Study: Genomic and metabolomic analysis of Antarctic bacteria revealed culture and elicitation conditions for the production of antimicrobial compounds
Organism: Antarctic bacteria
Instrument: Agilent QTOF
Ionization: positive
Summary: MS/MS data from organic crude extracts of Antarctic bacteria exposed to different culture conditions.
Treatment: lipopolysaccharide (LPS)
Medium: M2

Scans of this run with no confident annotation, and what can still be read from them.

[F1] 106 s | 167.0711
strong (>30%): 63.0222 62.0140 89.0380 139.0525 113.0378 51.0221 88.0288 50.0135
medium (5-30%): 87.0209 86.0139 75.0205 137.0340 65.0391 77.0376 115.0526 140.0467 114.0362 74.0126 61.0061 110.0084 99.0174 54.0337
By mass alone: 65.0391 C5H5+. Tentative formulas, best first: C9H11O3+ (score 0.35, explains 69%). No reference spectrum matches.

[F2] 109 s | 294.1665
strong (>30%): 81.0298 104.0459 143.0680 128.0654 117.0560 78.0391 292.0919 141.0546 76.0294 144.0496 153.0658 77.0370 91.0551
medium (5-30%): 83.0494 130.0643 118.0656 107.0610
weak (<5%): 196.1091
Best ion formula, uncertain: C14H25NNaO4+. Another ion of the same compound would help confirm this. (p = 0.68).
Peak assignments: 143.0680 = C5H12NaO3+; 141.0546 = C7H9O3+; 130.0643 = C9H8N+; 118.0656 = C8H8N+; 104.0459 = C5H7NNa+; 91.0551 = C7H7+; 83.0494 = C5H7O+; 81.0298 = C3H6NaO+

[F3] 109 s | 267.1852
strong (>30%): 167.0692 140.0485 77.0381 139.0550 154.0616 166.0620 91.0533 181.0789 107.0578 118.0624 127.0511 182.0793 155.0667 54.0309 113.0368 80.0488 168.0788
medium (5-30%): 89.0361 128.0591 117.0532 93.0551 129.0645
Composition C18H23N2+; not identified further. A better scan would help confirm this. Some main peaks are unassigned, so the spectrum may be mixed.
